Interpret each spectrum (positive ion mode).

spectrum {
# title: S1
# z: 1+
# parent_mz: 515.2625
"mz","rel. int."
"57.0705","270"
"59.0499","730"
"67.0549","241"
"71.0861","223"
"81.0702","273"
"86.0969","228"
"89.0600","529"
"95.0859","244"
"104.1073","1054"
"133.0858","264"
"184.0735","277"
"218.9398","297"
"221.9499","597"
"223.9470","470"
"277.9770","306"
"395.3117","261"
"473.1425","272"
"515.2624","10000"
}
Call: By mass alone: 133.0858 C6H13O3+, 104.1073 C5H14NO+, 95.0859 C7H11+, 89.0600 C4H9O2+, 86.0969 C5H12N+, 81.0702 C6H9+, 71.0861 C5H11+, 67.0549 C5H7+, 57.0705 C4H9+. No formula scored well. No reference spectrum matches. RT = 1321 s

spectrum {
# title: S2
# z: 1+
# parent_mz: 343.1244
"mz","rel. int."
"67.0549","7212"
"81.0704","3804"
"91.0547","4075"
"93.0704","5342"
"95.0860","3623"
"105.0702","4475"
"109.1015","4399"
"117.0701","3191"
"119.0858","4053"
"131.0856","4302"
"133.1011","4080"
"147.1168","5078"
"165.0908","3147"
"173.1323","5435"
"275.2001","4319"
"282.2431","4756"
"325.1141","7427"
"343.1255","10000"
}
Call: Losses from the precursor: H2O to 325.1141. By mass alone: 133.1011 C10H13+, 131.0856 C10H11+, 119.0858 C9H11+, 117.0701 C9H9+, 109.1015 C8H13+, 105.0702 C8H9+, 95.0860 C7H11+, 93.0704 C7H9+, 91.0547 C7H7+, 81.0704 C6H9+, 67.0549 C5H7+. No formula scored well. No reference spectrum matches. RT = 1345 s

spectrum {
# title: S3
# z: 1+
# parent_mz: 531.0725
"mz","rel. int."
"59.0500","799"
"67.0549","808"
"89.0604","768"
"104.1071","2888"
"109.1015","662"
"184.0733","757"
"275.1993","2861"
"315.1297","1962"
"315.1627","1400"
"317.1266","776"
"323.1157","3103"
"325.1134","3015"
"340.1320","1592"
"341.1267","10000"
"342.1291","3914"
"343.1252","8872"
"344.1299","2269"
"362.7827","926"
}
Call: By mass alone: 109.1015 C8H13+, 104.1071 C5H14NO+, 89.0604 C4H9O2+, 67.0549 C5H7+. No formula scored well. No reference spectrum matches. RT = 1367 s

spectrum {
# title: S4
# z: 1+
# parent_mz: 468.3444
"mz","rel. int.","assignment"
"86.0970","555","C5H12N+"
"89.0602","630",""
"101.0600","432","C5H9O2+"
"104.1073","10000","C5H14NO+"
"125.0000","343",""
"184.0733","1242","C5H15NO4P+"
"315.1626","1990",""
"468.3465","937","precursor"
}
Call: Likely the lipid LPC O-15:0 (C23H50NO6P, [M+H]+). RT = 1354 s

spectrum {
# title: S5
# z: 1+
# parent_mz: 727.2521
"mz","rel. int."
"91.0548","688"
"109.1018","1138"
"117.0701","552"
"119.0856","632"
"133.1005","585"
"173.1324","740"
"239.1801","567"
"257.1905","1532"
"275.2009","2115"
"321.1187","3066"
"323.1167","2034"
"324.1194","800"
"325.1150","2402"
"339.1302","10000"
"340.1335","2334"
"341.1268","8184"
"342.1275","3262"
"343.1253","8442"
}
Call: By mass alone: 173.1324 C13H17+, 119.0856 C9H11+, 117.0701 C9H9+, 109.1018 C8H13+, 91.0548 C7H7+. Tentative formulas, best first: C27H43N4O19+ 0.15. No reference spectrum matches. RT = 1353 s

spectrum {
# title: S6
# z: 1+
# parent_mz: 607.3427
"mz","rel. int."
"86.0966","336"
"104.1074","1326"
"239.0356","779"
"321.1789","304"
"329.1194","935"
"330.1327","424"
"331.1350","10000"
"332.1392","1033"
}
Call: By mass alone: 104.1074 C5H14NO+. No formula scored well. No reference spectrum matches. RT = 1351 s

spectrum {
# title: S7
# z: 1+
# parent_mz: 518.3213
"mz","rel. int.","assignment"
"57.0705","311",""
"86.0969","2537","C5H12N+"
"104.1073","1246","C5H14NO+"
"146.9817","10000","C2H5NaO4P+"
"184.0734","893",""
"299.0617","629",""
"313.2734","5806",""
"314.2764","411",""
"459.2482","2898","C21H41NaO7P+"
}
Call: A weak lead: LPC 16:0, C24H50NO7P, [M+Na]+. RT = 1325 s

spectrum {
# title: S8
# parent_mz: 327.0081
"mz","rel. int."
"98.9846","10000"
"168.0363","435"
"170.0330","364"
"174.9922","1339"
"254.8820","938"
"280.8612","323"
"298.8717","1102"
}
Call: Best ion formula, uncertain: C9H19Cl3O4P+. RT = 1319 s

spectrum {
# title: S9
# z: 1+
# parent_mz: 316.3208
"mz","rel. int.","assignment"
"57.0706","469","C4H9+"
"71.0862","470","C5H11+"
"74.0606","10000",""
"256.2266","566",""
"257.8802","366",""
"258.8772","2124",""
"284.8563","504",""
"288.8428","814",""
"301.8694","380",""
"302.8670","2124",""
"316.3213","1362","precursor"
}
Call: Best ion formula, uncertain: C19H42NO2+. The call may need more than this one scan. RT = 1342 s

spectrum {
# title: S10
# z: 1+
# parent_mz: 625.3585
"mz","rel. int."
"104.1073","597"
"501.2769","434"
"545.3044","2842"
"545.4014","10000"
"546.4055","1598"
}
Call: Best ion formula, uncertain: C28H58NaO11S+. RT = 1326 s

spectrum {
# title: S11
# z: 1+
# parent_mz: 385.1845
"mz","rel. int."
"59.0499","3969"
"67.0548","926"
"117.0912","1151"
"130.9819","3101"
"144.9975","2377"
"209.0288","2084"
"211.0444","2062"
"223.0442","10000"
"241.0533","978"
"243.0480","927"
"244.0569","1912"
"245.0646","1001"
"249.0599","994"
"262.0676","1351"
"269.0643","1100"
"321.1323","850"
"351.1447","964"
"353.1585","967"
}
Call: By mass alone: 117.0912 C6H13O2+, 67.0548 C5H7+. No formula scored well. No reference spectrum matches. RT = 1361 s

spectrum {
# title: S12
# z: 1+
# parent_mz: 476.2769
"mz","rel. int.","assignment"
"62.0607","6774","C2H8NO+"
"67.0549","4127","C5H7+"
"81.0703","6010","C6H9+"
"85.0288","5977","C4H5O2+"
"89.0600","5315","C4H9O2+"
"90.9770","5025",""
"93.0704","4379","C7H9+"
"95.0859","5110","C7H11+"
"107.0858","4493","C8H11+"
"227.0824","2721",""
"299.1858","7351",""
"315.1639","4554",""
"319.1259","4751",""
"321.1808","7633",""
"335.2578","10000",""
"343.1250","4084",""
"429.2826","2690",""
"432.2206","7522",""
}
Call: The ion is C23H43NO7P+. A better scan would help confirm this. RT = 1356 s

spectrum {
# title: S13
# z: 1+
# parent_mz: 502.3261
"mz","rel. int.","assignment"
"59.0499","357",""
"86.0969","1615","C5H12N+"
"104.1073","6484","C5H14NO+"
"146.9815","432","C2H5NaO4P+"
"317.1283","318",""
"339.1299","337",""
"361.2726","511",""
"443.2534","10000","C21H41NaO6P+"
"444.2565","1229",""
}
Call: C24H50NNaO6P+; most likely C24H50NO6P as [M+Na]+. No structure assigned. Class: Glycerophospholipids. RT = 1359 s

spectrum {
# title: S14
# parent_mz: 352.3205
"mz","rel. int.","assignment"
"60.0451","2532","C2H6NO+"
"67.0549","985","C5H7+"
"69.0705","1227","C5H9+"
"81.0704","2070","C6H9+"
"83.0860","959","C6H11+"
"95.0859","2373","C7H11+"
"97.1015","715","C7H13+"
"101.0600","633","C5H9O2+"
"109.1015","1497","C8H13+"
"121.1014","725","C9H13+"
"123.1168","674","C9H15+"
"135.1166","646","C10H15+"
"290.2457","964",""
"304.3001","665","C21H38N+"
"316.2991","1147",""
"322.3098","2111",""
"334.3102","3137",""
"352.3205","10000","precursor"
}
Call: C22H42NO2+; most likely C22H41NO2 as [M+H]+. No structure assigned. RT = 1296 s

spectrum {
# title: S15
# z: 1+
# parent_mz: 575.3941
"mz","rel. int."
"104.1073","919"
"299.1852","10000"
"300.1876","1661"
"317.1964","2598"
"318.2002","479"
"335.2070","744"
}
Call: Tentative formulas, best first: C34H55O7+ 0.72. Top candidate: [M+H]+ of C34H54O7. If C34H55O7+: fragments: 335.2070 C16H31O7+, 317.1964 C16H29O6+, 299.1852 C16H27O5+. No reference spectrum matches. RT = 1361 s

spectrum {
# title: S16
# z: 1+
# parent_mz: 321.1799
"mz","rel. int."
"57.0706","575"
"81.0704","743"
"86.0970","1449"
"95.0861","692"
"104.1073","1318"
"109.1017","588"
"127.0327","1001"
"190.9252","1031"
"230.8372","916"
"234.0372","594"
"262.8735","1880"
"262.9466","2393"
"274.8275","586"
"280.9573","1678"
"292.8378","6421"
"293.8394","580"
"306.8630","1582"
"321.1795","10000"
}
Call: By mass alone: 109.1017 C8H13+, 104.1073 C5H14NO+, 95.0861 C7H11+, 86.0970 C5H12N+, 81.0704 C6H9+, 57.0706 C4H9+. No formula scored well. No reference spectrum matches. RT = 1349 s

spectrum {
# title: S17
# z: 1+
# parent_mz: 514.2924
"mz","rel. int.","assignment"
"59.0499","3208","C3H7O+"
"62.0608","2140","C2H8NO+"
"67.0548","1407","C5H7+"
"79.0547","1427","C6H7+"
"81.0704","1630","C6H9+"
"86.0969","1920","C5H12N+"
"89.0603","3008",""
"91.0547","1459","C7H7+"
"95.0858","1669","C7H11+"
"104.1073","10000","C5H14NO+"
"184.0736","1630","C5H15NO4P+"
"218.9398","2568",""
"221.9505","6499",""
"277.9768","3293",""
"373.2739","2327","C24H37O3+"
"451.1228","1614",""
"453.1362","2712",""
"471.1446","2576",""
}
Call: Best ion formula, uncertain: C26H45NO7P+. RT = 1333 s

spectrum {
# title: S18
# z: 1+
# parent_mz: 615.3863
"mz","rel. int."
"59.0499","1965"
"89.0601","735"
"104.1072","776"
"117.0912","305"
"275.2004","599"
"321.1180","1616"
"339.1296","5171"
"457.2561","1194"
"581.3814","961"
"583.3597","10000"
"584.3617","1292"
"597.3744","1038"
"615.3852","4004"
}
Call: Best ion formula, uncertain: C34H56NaO8+. RT = 1345 s

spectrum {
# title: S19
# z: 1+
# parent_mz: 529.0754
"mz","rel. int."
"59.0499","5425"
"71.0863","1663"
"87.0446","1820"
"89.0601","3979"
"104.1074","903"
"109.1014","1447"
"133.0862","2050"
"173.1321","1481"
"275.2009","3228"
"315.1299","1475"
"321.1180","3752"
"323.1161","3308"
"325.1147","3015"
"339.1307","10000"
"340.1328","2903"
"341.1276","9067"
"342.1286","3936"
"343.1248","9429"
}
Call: By mass alone: 133.0862 C6H13O3+, 109.1014 C8H13+, 104.1074 C5H14NO+, 89.0601 C4H9O2+, 87.0446 C4H7O2+, 71.0863 C5H11+. No formula scored well. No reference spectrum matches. RT = 1373 s

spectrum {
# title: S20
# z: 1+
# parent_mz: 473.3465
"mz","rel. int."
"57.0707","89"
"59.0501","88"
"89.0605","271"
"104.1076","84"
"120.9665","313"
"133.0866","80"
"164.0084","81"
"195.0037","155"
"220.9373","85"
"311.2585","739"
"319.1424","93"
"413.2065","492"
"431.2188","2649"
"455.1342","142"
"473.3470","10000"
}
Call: Best ion formula, uncertain: C24H50NaO7+. Another ion of the same compound would help confirm this. RT = 1299 s

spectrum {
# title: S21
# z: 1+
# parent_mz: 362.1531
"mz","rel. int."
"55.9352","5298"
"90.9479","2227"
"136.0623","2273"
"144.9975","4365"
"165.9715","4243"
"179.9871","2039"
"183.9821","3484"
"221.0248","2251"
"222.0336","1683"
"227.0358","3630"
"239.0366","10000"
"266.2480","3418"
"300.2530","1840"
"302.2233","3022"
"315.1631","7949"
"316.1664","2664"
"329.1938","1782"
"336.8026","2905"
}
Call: Reads as iron adduct ion (FeC17H28N3O2+). RT = 1371 s

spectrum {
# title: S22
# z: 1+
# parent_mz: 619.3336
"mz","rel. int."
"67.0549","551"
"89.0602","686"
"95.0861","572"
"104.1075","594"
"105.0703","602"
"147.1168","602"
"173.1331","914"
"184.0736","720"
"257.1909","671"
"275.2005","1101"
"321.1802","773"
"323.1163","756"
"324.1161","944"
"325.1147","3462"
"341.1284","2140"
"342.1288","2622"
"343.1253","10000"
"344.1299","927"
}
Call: By mass alone: 173.1331 C13H17+, 147.1168 C11H15+, 105.0703 C8H9+, 104.1075 C5H14NO+, 95.0861 C7H11+, 89.0602 C4H9O2+, 67.0549 C5H7+. No formula scored well. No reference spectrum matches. RT = 1354 s

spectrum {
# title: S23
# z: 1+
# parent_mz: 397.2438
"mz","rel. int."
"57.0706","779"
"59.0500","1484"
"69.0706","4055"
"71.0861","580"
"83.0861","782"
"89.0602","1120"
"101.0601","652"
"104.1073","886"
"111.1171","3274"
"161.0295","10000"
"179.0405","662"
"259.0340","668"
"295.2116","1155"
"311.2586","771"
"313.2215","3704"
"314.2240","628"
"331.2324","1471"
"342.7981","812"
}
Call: By mass alone: 111.1171 C8H15+, 104.1073 C5H14NO+, 101.0601 C5H9O2+, 89.0602 C4H9O2+, 83.0861 C6H11+, 71.0861 C5H11+, 69.0706 C5H9+. No formula scored well. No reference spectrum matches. RT = 1378 s

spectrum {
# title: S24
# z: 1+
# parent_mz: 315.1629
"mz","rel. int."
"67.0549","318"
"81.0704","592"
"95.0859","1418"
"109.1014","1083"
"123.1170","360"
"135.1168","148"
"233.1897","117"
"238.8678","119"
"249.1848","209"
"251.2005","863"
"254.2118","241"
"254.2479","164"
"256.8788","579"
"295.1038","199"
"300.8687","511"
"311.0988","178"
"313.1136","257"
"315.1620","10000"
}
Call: By mass alone: 135.1168 C10H15+, 123.1170 C9H15+, 109.1014 C8H13+, 95.0859 C7H11+, 81.0704 C6H9+, 67.0549 C5H7+. Tentative formulas, best first: C16H27O4S+ 0.09. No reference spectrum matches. RT = 1364 s

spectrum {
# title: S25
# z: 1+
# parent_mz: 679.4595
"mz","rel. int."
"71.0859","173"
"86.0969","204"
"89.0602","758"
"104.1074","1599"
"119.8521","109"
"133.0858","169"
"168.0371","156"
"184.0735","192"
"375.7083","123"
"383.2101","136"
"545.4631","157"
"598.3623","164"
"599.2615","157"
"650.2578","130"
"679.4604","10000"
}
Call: By mass alone: 133.0858 C6H13O3+, 104.1074 C5H14NO+, 89.0602 C4H9O2+, 86.0969 C5H12N+, 71.0859 C5H11+. No formula scored well. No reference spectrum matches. RT = 1322 s

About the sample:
Organism or sample type: Bathymodiolus childressi
Mass spectrometer: Q Exactive
Preparation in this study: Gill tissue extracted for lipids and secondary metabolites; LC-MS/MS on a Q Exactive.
Material: gill tissue
Project: Bathymodiolus comp
